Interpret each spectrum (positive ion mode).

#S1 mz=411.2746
{"ions": [[159.117, 45, "C12H15+"], [155.107, 45, "C9H15O2+"], [149.096, 49, "C10H13O+"], [147.117, 42, "C11H15+"], [145.101, 46, "C11H13+"], [143.107, 71, "C8H15O2+"], [137.097, 57, "C9H13O+"], [135.081, 42, "C9H11O+"], [133.101, 62, "C10H13+"], [127.112, 52, "C8H15O+"], [127.076, 44, "C7H11O2+"], [125.096, 100, "C8H13O+"], [119.086, 62, "C9H11+"], [111.080, 45, "C7H11O+"], [109.101, 44, "C8H13+"], [109.065, 61, "C7H9O+"], [107.086, 100, "C8H11+"], [99.081, 45, "C6H11O+"], [99.044, 97, "C5H7O2+"], [97.065, 45, "C6H9O+"], [95.086, 65, "C7H11+"], [95.049, 66, "C6H7O+"], [93.070, 72, "C7H9+"], [85.065, 54, "C5H9O+"], [83.049, 39, "C5H7O+"], [81.070, 61, "C6H9+"], [71.049, 39, "C4H7O+"], [59.050, 49, "C3H7O+"]]}
Best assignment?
Ion formula C23H39O6+; adduct and structure open. A better scan would help confirm this. Retention 3.6 min.

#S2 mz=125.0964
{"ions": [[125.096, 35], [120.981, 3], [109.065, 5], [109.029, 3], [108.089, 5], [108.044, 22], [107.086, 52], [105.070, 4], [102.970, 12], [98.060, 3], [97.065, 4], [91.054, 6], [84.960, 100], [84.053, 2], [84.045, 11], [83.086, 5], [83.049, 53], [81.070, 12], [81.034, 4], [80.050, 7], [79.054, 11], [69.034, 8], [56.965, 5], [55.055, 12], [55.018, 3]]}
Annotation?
Likely formula C8H12O ([M+H]+, ion C8H13O+). Retention 3.7 min.

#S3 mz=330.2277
{"ions": [[296.194, 7], [295.226, 6], [295.191, 35, "C17H27O4+"], [277.180, 14, "C17H25O3+"], [259.169, 6, "C17H23O2+"], [210.121, 16], [209.118, 100], [197.118, 6, "C11H17O3+"], [191.107, 10], [188.129, 6, "C9H18NO3+"], [181.123, 8, "C11H17O2+"], [170.118, 8, "C9H16NO2+"], [163.112, 9, "C11H15O+"], [158.154, 32, "C9H20NO+"], [155.107, 9, "C9H15O2+"], [149.060, 12, "C9H9O2+"], [135.117, 6, "C10H15+"], [127.112, 12, "C8H15O+"], [125.060, 13, "C7H9O2+"], [121.101, 10, "C9H13+"], [109.101, 11, "C8H13+"], [107.086, 8, "C8H11+"], [100.076, 9], [95.086, 11, "C7H11+"], [93.070, 8, "C7H9+"], [81.070, 9, "C6H9+"], [71.049, 7, "C4H7O+"], [67.055, 7, "C5H7+"]]}
What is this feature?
Ion formula C17H32NO5+; adduct and structure open. Retention 3.7 min.

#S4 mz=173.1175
{"ions": [[156.110, 5], [155.107, 54, "C9H15O2+"], [137.097, 34, "C9H13O+"], [128.144, 6], [127.112, 7, "C8H15O+"], [119.086, 29, "C9H11+"], [113.060, 11, "C6H9O2+"], [110.105, 5], [109.101, 44, "C8H13+"], [101.116, 5], [101.060, 7, "C5H9O2+"], [100.112, 13], [99.080, 9, "C6H11O+"], [99.044, 5, "C5H7O2+"], [96.089, 7], [95.086, 100, "C7H11+"], [95.049, 5, "C6H7O+"], [93.070, 20, "C7H9+"], [91.054, 7, "C7H7+"], [85.029, 21, "C4H5O2+"], [81.070, 4, "C6H9+"], [72.045, 6], [71.086, 11, "C5H11+"], [71.049, 11, "C4H7O+"], [69.070, 5, "C5H9+"], [69.034, 9, "C4H5O+"], [67.055, 20, "C5H7+"], [55.055, 12, "C4H7+"]]}
Which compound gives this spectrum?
Likely formula C9H16O3 ([M+H]+, ion C9H17O3+). Retention 3.6 min.

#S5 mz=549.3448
{"ions": [[549.345, 12, "C32H45N4O4+ precursor"], [426.272, 4], [425.267, 11, "C25H35N3O3+•"], [424.259, 7, "C25H34N3O3+"], [301.187, 20], [300.183, 100, "C18H24N2O2+•"], [299.176, 43, "C18H23N2O2+"], [285.160, 2], [227.154, 4], [180.102, 2], [126.092, 2]]}
What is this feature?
Ion formula probably C32H45N4O4+. A better scan would help confirm this. Retention 3.7 min.

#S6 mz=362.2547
{"ions": [[327.216, 24, "C18H31O5+"], [309.206, 32, "C18H29O4+"], [291.196, 60, "C18H27O3+"], [249.185, 33, "C16H25O2+"], [238.144, 33], [220.133, 24], [180.102, 100, "C10H14NO2+"], [163.112, 29, "C11H15O+"], [155.107, 25, "C9H15O2+"], [153.091, 25, "C9H13O2+"], [151.112, 24, "C10H15O+"], [151.076, 33, "C9H11O2+"], [149.096, 23, "C10H13O+"], [133.102, 32, "C10H13+"], [125.096, 39, "C8H13O+"], [123.081, 39, "C8H11O+"], [121.101, 28, "C9H13+"], [119.086, 23, "C9H11+"], [109.101, 25, "C8H13+"], [107.086, 45, "C8H11+"], [105.070, 26, "C8H9+"], [99.081, 29, "C6H11O+"], [95.086, 43, "C7H11+"], [93.070, 30, "C7H9+"], [85.029, 36, "C4H5O2+"], [81.070, 27, "C6H9+"], [71.049, 25, "C4H7O+"], [59.050, 25, "C3H7O+"]]}
Identity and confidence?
Ion formula probably C18H36NO6+. A better scan would help confirm this. Retention 3.6 min.

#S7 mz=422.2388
{"ions": [[388.205, 13], [387.201, 58, "C19H31O8+"], [353.248, 7], [300.184, 7], [245.138, 33, "C12H21O5+"], [231.123, 9, "C11H19O5+"], [228.131, 13], [227.128, 100, "C12H19O4+"], [217.107, 32, "C10H17O5+"], [213.113, 16, "C11H17O4+"], [199.097, 33, "C10H15O4+"], [189.113, 23, "C9H17O4+"], [175.097, 7, "C8H15O4+"], [171.102, 10, "C9H15O3+"], [161.081, 7, "C7H13O4+"], [143.071, 34, "C7H11O3+"], [125.096, 34, "C8H13O+"], [125.060, 12, "C7H9O2+"], [111.081, 8, "C7H11O+"], [109.101, 8, "C8H13+"], [107.086, 10, "C8H11+"], [97.101, 18, "C7H13+"], [97.065, 8, "C6H9O+"], [93.070, 7, "C7H9+"], [83.086, 15, "C6H11+"], [81.070, 8, "C6H9+"], [69.070, 13, "C5H9+"], [55.055, 7, "C4H7+"]]}
Best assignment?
Ion formula probably C19H36NO9+. Retention 3.7 min.

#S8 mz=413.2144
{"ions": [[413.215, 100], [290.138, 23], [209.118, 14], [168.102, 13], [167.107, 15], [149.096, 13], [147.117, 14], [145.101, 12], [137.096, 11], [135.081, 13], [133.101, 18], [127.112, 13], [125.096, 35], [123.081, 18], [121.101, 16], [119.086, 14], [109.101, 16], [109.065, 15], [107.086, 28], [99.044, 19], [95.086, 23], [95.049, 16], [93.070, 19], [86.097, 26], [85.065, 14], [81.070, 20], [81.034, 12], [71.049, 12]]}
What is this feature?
Small ions: 149.096 C10H13O+, 147.117 C11H15+, 145.101 C11H13+, 137.096 C9H13O+, 135.081 C9H11O+, 133.101 C10H13+, 127.112 C8H15O+, 125.096 C8H13O+, 123.081 C8H11O+, 121.101 C9H13+, 119.086 C9H11+, 109.101 C8H13+, 109.065 C7H9O+, 107.086 C8H11+, 99.044 C5H7O2+, 95.086 C7H11+, 95.049 C6H7O+, 93.070 C7H9+, 86.097 C5H12N+, 85.065 C5H9O+, 81.070 C6H9+, 81.034 C5H5O+, 71.049 C4H7O+. Possible markers: 86.097 (leucine or isoleucine immonium). Retention 3.7 min.

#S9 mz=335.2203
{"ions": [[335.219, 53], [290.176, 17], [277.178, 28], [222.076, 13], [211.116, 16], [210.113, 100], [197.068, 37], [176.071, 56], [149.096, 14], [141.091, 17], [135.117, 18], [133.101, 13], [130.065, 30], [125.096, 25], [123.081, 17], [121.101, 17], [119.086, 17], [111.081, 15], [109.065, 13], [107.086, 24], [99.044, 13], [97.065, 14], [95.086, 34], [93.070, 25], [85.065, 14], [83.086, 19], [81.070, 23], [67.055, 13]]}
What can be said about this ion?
Small ions: 149.096 C10H13O+, 141.091 C8H13O2+, 135.117 C10H15+, 133.101 C10H13+, 130.065 C9H8N+, 125.096 C8H13O+, 123.081 C8H11O+, 121.101 C9H13+, 119.086 C9H11+, 111.081 C7H11O+, 109.065 C7H9O+, 107.086 C8H11+, 99.044 C5H7O2+, 97.065 C6H9O+, 95.086 C7H11+, 93.070 C7H9+, 85.065 C5H9O+, 83.086 C6H11+, 81.070 C6H9+, 67.055 C5H7+. Possible markers: 130.065 (indole methylene). Retention 3.6 min.

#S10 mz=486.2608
{"ions": [[305.187, 6, "C17H25N2O3+"], [293.186, 11, "C16H25N2O3+"], [195.085, 5], [194.082, 56, "C10H12NO3+"], [183.102, 5, "C10H15O3+"], [181.106, 11], [180.102, 100, "C10H14NO2+"], [168.102, 24, "C9H14NO2+"], [166.087, 10, "C9H12NO2+"], [165.091, 6, "C10H13O2+"], [152.071, 26, "C8H10NO2+"], [151.112, 5, "C10H15O+"], [147.117, 5, "C11H15+"], [133.102, 5, "C10H13+"], [131.086, 4, "C10H11+"], [125.097, 7, "C8H13O+"], [121.102, 5, "C9H13+"], [111.081, 6, "C7H11O+"], [109.101, 6, "C8H13+"], [109.065, 5, "C7H9O+"], [107.086, 6, "C8H11+"], [99.044, 9, "C5H7O2+"], [97.065, 6, "C6H9O+"], [95.086, 6, "C7H11+"], [95.049, 5, "C6H7O+"], [93.070, 6, "C7H9+"], [83.049, 4, "C5H7O+"], [81.070, 5, "C6H9+"]]}
Best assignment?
Likely formula C26H35N3O6 ([M+H]+, ion C26H36N3O6+). Retention 3.8 min.
Chance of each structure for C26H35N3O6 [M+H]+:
CCC1C(=O)NC(Cc2[nH]c(Cc3[nH]c(C=O)c(C)c3CCC(=O)O)c(CCC(=O)O)c2C)C1C (in silico) (0.12)
not listed (0.88)

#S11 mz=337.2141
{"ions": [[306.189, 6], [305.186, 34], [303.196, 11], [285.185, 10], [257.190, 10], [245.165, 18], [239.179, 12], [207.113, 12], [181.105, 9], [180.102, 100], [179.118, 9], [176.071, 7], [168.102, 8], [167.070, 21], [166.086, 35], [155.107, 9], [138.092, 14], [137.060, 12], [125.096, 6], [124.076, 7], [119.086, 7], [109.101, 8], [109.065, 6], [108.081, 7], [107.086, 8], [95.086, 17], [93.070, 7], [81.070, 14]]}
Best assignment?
Small ions: 155.107 C9H15O2+, 138.092 C8H12NO+, 137.060 C8H9O2+, 125.096 C8H13O+, 124.076 C7H10NO+, 119.086 C9H11+, 109.101 C8H13+, 109.065 C7H9O+, 108.081 C7H10N+, 107.086 C8H11+, 95.086 C7H11+, 93.070 C7H9+, 81.070 C6H9+. Retention 3.7 min.

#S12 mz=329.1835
{"ions": [[329.184, 100, "C17H26N2NaO3+ precursor"], [296.194, 3], [295.190, 26], [277.180, 8, "C17H25O3+"], [259.169, 3, "C17H23O2+"], [210.121, 3], [209.117, 49, "C12H17O3+"], [204.100, 3, "C10H15NNaO2+"], [202.144, 4, "C10H20NO3+"], [197.118, 3, "C11H17O3+"], [191.107, 4, "C12H15O2+"], [184.133, 6, "C10H18NO2+"], [181.122, 4, "C11H17O2+"], [163.112, 4, "C11H15O+"], [158.154, 3, "C9H20NO+"], [155.107, 5, "C9H15O2+"], [148.073, 7, "C7H11NNaO+"], [147.117, 3, "C11H15+"], [144.139, 5, "C8H18NO+"], [127.112, 5, "C8H15O+"], [125.060, 5, "C7H9O2+"], [123.081, 3, "C8H11O+"], [121.101, 5, "C9H13+"], [109.101, 3, "C8H13+"], [107.086, 4, "C8H11+"], [95.086, 5, "C7H11+"], [93.070, 3, "C7H9+"], [81.070, 4, "C6H9+"]]}
What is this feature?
Ion formula probably C17H26N2NaO3+. Another ion of the same compound would help confirm this. Retention 3.6 min.

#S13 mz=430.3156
{"ions": [[377.233, 39], [359.258, 41, "C23H35O3+"], [295.190, 44], [211.133, 87, "C12H19O3+"], [193.123, 35, "C12H17O2+"], [180.102, 65, "C10H14NO2+"], [167.107, 38, "C10H15O2+"], [155.107, 44, "C9H15O2+"], [153.091, 59, "C9H13O2+"], [149.096, 40, "C10H13O+"], [147.117, 35, "C11H15+"], [146.027, 43], [143.107, 38, "C8H15O2+"], [137.097, 42, "C9H13O+"], [133.101, 48, "C10H13+"], [127.112, 42, "C8H15O+"], [127.076, 41, "C7H11O2+"], [125.096, 100, "C8H13O+"], [123.081, 43, "C8H11O+"], [121.101, 42, "C9H13+"], [109.101, 44, "C8H13+"], [107.086, 61, "C8H11+"], [99.044, 76, "C5H7O2+"], [95.086, 50, "C7H11+"], [93.070, 44, "C7H9+"], [85.065, 45, "C5H9O+"], [81.070, 44, "C6H9+"], [71.049, 35, "C4H7O+"]]}
Annotation?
Ion formula probably C23H44NO6+. Retention 3.7 min.

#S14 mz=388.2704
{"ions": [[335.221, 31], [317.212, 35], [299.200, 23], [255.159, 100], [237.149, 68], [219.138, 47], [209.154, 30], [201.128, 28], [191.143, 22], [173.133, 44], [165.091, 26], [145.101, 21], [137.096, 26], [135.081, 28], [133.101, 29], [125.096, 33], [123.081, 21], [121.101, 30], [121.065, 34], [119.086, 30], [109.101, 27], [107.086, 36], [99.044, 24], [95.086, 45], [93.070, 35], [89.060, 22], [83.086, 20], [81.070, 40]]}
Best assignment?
Candidate ion formulas, none certain: C20H38NO6+ (score 0.17, explains 88%). Small ions: 173.133 C13H17+, 145.101 C11H13+, 137.096 C9H13O+, 135.081 C9H11O+, 133.101 C10H13+, 125.096 C8H13O+, 123.081 C8H11O+, 121.101 C9H13+, 121.065 C8H9O+, 119.086 C9H11+, 109.101 C8H13+, 107.086 C8H11+, 99.044 C5H7O2+, 95.086 C7H11+, 93.070 C7H9+, 89.060 C4H9O2+, 83.086 C6H11+, 81.070 C6H9+. Possible markers: 89.060 (polyethylene glycol unit). Retention 3.7 min.

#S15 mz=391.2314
{"ions": [[373.222, 14, "C19H33O7+"], [245.138, 16, "C12H21O5+"], [231.123, 7, "C11H19O5+"], [227.128, 7, "C12H19O4+"], [217.144, 7, "C11H21O4+"], [213.112, 8, "C11H17O4+"], [203.128, 7, "C10H19O4+"], [189.113, 10, "C9H17O4+"], [175.097, 9, "C8H15O4+"], [167.034, 9, "C8H7O4+"], [157.086, 8, "C8H13O3+"], [150.027, 10], [149.024, 100, "C8H5O3+"], [129.091, 7, "C7H13O2+"], [125.096, 28, "C8H13O+"], [121.101, 7, "C9H13+"], [111.081, 13, "C7H11O+"], [107.086, 11, "C8H11+"], [97.101, 18, "C7H13+"], [95.086, 8, "C7H11+"], [93.070, 9, "C7H9+"], [83.086, 32, "C6H11+"], [81.070, 10, "C6H9+"], [71.086, 12, "C5H11+"], [69.070, 9, "C5H9+"], [67.055, 7, "C5H7+"], [57.070, 9, "C4H9+"], [55.055, 15, "C4H7+"]]}
What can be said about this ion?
Ion formula probably C19H35O8+. Retention 3.7 min.

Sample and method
Organism or sample type: Homo sapiens
Mass spectrometer: Q Exactive
Study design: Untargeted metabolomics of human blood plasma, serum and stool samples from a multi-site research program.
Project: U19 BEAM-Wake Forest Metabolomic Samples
